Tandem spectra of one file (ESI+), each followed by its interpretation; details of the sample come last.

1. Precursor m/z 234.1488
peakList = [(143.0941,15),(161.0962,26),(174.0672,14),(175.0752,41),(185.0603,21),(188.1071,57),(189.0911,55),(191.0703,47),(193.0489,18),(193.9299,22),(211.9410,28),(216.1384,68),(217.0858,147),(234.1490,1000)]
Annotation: The ion is C14H20NO2+. tR 1.4 min.

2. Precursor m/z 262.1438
peakList = [(81.0700,36,"C6H9+"),(90.9766,31),(95.0856,33,"C7H11+"),(116.0708,30,"C5H10NO2+"),(161.1329,33,"C12H17+"),(190.0856,30,"C11H12NO2+"),(206.0894,32),(216.0183,52),(217.0852,34,"C13H13O3+"),(218.1177,103,"C13H16NO2+"),(234.1110,32),(245.0817,42),(245.2264,43),(262.1439,1000,"precursor")]
Annotation: Ion formula probably C15H20NO3+. tR 2.0 min.

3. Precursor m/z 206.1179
peakList = [(116.0530,15),(120.0808,26,"C8H10N+"),(133.0651,10,"C9H9O+"),(135.0442,24,"C8H7O2+"),(141.9784,11),(147.0807,15,"C10H11O+"),(147.1167,9,"C11H15+"),(161.0962,14,"C11H13O+"),(162.0911,15,"C10H12NO+"),(178.0863,24,"C10H12NO2+"),(178.1225,15,"C11H16NO+"),(188.0344,116),(189.0374,9),(206.1177,1000,"precursor")]
Annotation: Ion formula probably C12H16NO2+. tR 2.2 min.

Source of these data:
Organism: Alternaria
Acquired on: Q Exactive
Preparation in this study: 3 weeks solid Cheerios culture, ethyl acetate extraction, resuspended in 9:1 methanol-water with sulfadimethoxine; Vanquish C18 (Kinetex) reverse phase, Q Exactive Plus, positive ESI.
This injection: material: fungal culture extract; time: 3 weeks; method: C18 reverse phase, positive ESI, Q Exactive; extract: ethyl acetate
Study: Chemical and Genetic Fungal Diversity
